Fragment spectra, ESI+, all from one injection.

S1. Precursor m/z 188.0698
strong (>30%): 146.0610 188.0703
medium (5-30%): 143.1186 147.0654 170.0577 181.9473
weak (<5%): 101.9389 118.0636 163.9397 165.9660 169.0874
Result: Ion formula C11H10NO2+; adduct and structure open. This scan alone may not settle the call. Retention time: 47 s.

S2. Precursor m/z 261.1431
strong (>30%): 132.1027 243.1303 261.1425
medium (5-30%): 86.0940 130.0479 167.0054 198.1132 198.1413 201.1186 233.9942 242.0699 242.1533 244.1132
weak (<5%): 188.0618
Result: Ion formula C11H21N2O5+; adduct and structure open. Retention time: 47 s.

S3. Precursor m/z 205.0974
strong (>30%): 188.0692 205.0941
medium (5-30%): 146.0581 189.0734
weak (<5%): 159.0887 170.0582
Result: Likely Tryptophan, NC(Cc1c[nH]c2ccccc12)C(=O)O (C11H12N2O2, [M+H]+). This scan alone may not settle the call. Retention time: 48 s.
Structure candidates for C11H12N2O2 [M+H]+, most likely first: Tryptophan, NC(Cc1c[nH]c2ccccc12)C(=O)O 71%; not listed 29%
Annotated peaks: 188.0692 = C11H10NO2+ loss of NH3

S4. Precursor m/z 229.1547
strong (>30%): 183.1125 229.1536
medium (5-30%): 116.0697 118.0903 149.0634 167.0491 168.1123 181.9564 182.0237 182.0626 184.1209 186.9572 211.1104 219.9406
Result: Ion formula C11H21N2O3+; adduct and structure open. This scan alone may not settle the call. Retention time: 49 s.

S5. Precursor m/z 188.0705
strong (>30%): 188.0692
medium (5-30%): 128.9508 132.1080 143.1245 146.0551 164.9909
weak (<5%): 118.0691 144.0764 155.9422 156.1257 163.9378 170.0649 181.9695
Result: Best ion formula, uncertain: C11H10NO2+. Retention time: 49 s.

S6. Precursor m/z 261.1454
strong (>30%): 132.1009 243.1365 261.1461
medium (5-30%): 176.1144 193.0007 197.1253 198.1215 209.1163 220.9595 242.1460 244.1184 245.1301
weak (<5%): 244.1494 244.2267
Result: Ion formula C11H21N2O5+; adduct and structure open. This scan alone may not settle the call. Retention time: 49 s.

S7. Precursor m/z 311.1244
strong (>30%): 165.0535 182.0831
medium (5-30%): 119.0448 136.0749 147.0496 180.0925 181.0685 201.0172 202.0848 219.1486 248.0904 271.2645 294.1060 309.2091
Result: Precursor loses C5H7NO3 to 182.0831. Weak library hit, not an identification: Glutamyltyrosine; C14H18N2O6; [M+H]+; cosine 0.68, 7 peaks. Retention time: 50 s.

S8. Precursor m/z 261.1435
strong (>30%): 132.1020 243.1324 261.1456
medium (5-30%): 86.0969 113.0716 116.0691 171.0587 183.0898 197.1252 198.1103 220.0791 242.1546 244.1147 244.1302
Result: Ion C11H21N2O5+, likely [M+H]+ of C11H20N2O5; structure open. Likely class: Carboxylic acids and derivatives. This scan alone may not settle the call. Retention time: 51 s.
Structure candidates for C11H20N2O5 [M+H]+, most likely first: gamma-Glutamylleucine, CC(C)CC(NC(=O)CCC(N)C(=O)O)C(=O)O 16%; 2-[[(4S)-4-amino-4-carboxybutanoyl]amino]hexanoic acid, CCCCC(NC(=O)CCC(N)C(=O)O)C(=O)O 6%; gamma-Glu-Ile, CCC(C)C(NC(=O)CCC(N)C(=O)O)C(=O)O 3%; CC(C)CN(CC(=O)O)C(=O)C(N)CCC(=O)O 3%; not listed 72%
Annotated peaks: 86.0969 = C5H12N+; 113.0716 = C5H9N2O+; 116.0691 = C5H10NO2+; 132.1020 = C6H14NO2+; 243.1324 = C11H19N2O4+ loss of H2O; 261.1456 = C11H21N2O5+ (precursor)

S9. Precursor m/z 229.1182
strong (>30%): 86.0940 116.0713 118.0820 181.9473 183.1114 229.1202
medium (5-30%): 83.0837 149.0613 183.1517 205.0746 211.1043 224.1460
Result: Ion C10H17N2O4+, likely [M+H]+ of C10H16N2O4; structure open. Retention time: 51 s.

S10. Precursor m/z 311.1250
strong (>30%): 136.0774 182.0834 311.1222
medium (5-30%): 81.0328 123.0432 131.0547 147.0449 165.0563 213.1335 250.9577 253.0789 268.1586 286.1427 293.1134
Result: Tentatively Glutamyltyrosine, NC(CCC(=O)NC(Cc1ccc(O)cc1)C(=O)O)C(=O)O (C14H18N2O6, [M+H]+). Retention time: 52 s.
Structure candidates for C14H18N2O6 [M+H]+, most likely first: Glutamyltyrosine, NC(CCC(=O)NC(Cc1ccc(O)cc1)C(=O)O)C(=O)O 56%; alpha-Glutamyl-Tyrosine, NC(CCC(=O)O)C(=O)NC(Cc1ccc(O)cc1)C(=O)O 8%; not listed 36%
Annotated peaks: 81.0328 = C5H5O+; 123.0432 = C7H7O2+; 147.0449 = C9H7O2+; 293.1134 = C14H17N2O5+ loss of H2O; 311.1222 = C14H19N2O6+ (precursor)

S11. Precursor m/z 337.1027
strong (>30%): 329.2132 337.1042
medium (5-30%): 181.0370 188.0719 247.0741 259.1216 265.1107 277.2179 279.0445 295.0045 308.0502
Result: Best ion formula, uncertain: C18H18NaO5+. Another ion of the same compound would help confirm this. Some main peaks are unassigned, so the spectrum may be mixed. Retention time: 58 s.

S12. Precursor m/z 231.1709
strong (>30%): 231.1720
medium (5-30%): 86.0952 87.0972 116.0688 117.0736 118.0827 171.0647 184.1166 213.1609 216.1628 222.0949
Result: Ion C11H23N2O3+, likely [M+H]+ of C11H22N2O3; structure open. Retention time: 63 s.

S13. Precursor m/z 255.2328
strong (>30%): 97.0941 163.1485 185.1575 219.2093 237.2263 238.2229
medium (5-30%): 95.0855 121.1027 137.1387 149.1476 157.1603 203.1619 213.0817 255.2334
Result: Ion formula C16H31O2+; adduct and structure open. This scan alone may not settle the call. Some main peaks are unassigned, so the spectrum may be mixed. Retention time: 65 s.

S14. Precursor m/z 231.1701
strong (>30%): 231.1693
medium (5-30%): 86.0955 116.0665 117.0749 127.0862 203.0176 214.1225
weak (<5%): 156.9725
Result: Ion C11H23N2O3+, likely [M+H]+ of C11H22N2O3; structure open. Retention time: 68 s.

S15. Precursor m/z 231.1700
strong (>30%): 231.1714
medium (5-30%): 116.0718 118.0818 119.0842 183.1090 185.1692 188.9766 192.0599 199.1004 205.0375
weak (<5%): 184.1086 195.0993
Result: Ion formula C11H23N2O3+; adduct and structure open. This scan alone may not settle the call. Retention time: 78 s.

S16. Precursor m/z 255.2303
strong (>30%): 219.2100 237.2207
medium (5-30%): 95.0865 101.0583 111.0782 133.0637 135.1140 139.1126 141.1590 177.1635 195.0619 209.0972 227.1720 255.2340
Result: Ion C16H31O2+, likely [M+H]+ of C16H30O2; structure open. Retention time: 79 s.
Annotated peaks: 95.0865 = C7H11+; 101.0583 = C5H9O2+; 139.1126 = C9H15O+; 177.1635 = C13H21+ loss of C3H10O2; 219.2100 = C16H27+ loss of 2 H2O; 237.2207 = C16H29O+ loss of H2O; 255.2340 = C16H31O2+ (precursor)

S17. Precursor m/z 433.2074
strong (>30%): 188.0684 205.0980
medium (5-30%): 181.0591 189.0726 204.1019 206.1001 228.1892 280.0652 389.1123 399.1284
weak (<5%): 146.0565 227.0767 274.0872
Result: Ion C21H29N4O6+, likely [M+H]+ of C21H28N4O6; structure open. This scan alone may not settle the call. Retention time: 80 s.
Annotated peaks: 146.0565 = C4H8N3O3+; 181.0591 = C8H9N2O3+; 204.1019 = C12H14NO2+; 205.0980 = C11H13N2O2+; 227.0767 = C8H11N4O4+; 274.0872 = C18H12NO2+

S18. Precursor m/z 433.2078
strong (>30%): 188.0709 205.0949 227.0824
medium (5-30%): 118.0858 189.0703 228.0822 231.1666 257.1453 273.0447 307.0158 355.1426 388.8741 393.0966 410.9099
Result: Ion C21H29N4O6+, likely [M+H]+ of C21H28N4O6; structure open. This scan alone may not settle the call. Retention time: 81 s.
Annotated peaks: 118.0858 = C5H12NO2+; 188.0709 = C11H10NO2+; 189.0703 = C15H9+; 227.0824 = C13H11N2O2+; 228.0822 = C17H10N+; 257.1453 = C7H21N4O6+

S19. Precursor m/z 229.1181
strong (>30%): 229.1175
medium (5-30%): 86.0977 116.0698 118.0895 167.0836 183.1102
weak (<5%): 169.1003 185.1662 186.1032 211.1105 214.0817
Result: Ion formula C10H17N2O4+; adduct and structure open. This scan alone may not settle the call. Retention time: 82 s.

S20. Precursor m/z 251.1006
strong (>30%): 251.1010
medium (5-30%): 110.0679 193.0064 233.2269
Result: Best ion formula, uncertain: C10H16N2NaO4+. This scan alone may not settle the call. Retention time: 83 s.

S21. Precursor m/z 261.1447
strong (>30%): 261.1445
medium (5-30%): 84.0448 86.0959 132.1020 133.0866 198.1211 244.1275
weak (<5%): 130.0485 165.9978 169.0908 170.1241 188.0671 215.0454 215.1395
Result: Ion C11H21N2O5+, likely [M+H]+ of C11H20N2O5; structure open. Retention time: 84 s.
Structure candidates for C11H20N2O5 [M+H]+, most likely first: gamma-Glu-Ile, CCC(C)C(NC(=O)CCC(N)C(=O)O)C(=O)O 35%; gamma-Glutamylleucine, CC(C)CC(NC(=O)CCC(N)C(=O)O)C(=O)O 11%; Glu-Leu, CC(C)CC(NC(=O)C(N)CCC(=O)O)C(=O)O 4%; not listed 50%
Annotated peaks: 84.0448 = C4H6NO+; 86.0959 = C5H12N+; 130.0485 = C5H8NO3+; 132.1020 = C6H14NO2+; 133.0866 = C6H13O3+; 215.1395 = C10H19N2O3+ loss of CH2O2; 261.1445 = C11H21N2O5+ (precursor)

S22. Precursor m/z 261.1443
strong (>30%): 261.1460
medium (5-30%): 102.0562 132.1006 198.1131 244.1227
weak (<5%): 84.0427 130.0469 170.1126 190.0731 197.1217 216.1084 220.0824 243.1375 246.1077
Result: Ion formula C11H21N2O5+; adduct and structure open. This scan alone may not settle the call. Retention time: 85 s.

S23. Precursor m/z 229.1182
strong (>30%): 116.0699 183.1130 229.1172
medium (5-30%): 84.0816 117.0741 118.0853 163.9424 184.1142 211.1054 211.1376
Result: [M+H]+ of C10H16N2O4; a weak lead is Pyroglutamylvaline, CC(C)C(NC(=O)C1CCC(=O)N1)C(=O)O or something close to it. Retention time: 85 s.
Structure candidates for C10H16N2O4 [M+H]+, most likely first: Pyroglutamylvaline, CC(C)C(NC(=O)C1CCC(=O)N1)C(=O)O 31%; 3-(3,6-dioxo-5-propan-2-ylpiperazin-2-yl)propanoic acid, CC(C)C1NC(=O)C(CCC(=O)O)NC1=O 11%; not listed 58%
Annotated peaks: 84.0816 = C5H10N+; 116.0699 = C5H10NO2+; 118.0853 = C5H12NO2+; 183.1130 = C9H15N2O2+ loss of CH2O2; 229.1172 = C10H17N2O4+ (precursor)

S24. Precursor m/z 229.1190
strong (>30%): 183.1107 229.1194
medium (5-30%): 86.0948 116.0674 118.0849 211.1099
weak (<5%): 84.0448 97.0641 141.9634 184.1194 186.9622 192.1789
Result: Ion formula C10H17N2O4+; adduct and structure open. This scan alone may not settle the call. Retention time: 86 s.

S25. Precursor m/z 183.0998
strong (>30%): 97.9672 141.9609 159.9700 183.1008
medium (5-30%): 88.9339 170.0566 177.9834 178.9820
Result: Likely inorganic or metal-containing ion. Retention time: 87 s.

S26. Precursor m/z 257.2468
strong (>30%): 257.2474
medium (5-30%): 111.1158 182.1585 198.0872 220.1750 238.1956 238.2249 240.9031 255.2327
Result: Best ion formula, uncertain: C16H33O2+. Retention time: 88 s.

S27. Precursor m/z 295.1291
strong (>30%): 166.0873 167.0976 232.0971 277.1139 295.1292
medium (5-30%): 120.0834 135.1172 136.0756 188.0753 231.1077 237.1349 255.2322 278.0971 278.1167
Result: [M+H]+ of C14H18N2O5; a weak lead is Glutamylphenylalanine, NC(CCC(=O)NC(Cc1ccccc1)C(=O)O)C(=O)O or something close to it. Retention time: 95 s.

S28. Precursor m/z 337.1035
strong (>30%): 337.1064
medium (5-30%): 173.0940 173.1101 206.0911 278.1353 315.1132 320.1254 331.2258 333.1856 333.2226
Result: Best ion formula, uncertain: C18H18NaO5+. Another ion of the same compound would help confirm this. Retention time: 95 s.

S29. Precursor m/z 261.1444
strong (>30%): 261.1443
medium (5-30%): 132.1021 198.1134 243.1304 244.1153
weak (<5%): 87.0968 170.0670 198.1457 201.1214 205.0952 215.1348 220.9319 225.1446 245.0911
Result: [M+H]+ of C11H20N2O5; a weak lead is gamma-Glutamylleucine, CC(C)CC(NC(=O)CCC(N)C(=O)O)C(=O)O or something close to it. Retention time: 97 s.
Structure candidates for C11H20N2O5 [M+H]+, most likely first: gamma-Glutamylleucine, CC(C)CC(NC(=O)CCC(N)C(=O)O)C(=O)O 61%; gamma-Glu-Ile, CCC(C)C(NC(=O)CCC(N)C(=O)O)C(=O)O 9%; not listed 30%
Annotated peaks: 132.1021 = C6H14NO2+; 198.1134 = C10H16NO3+ loss of CH5NO2; 201.1214 = C9H17N2O3+ loss of C2H4O2; 261.1443 = C11H21N2O5+ (precursor)

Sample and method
Organism: Homo sapiens
MS platform: maXis
Preparation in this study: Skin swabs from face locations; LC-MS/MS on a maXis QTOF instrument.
This injection: time: day 14, 0 hours after use; treatment: Colgate facial cleanser; material: facial skin swab
Data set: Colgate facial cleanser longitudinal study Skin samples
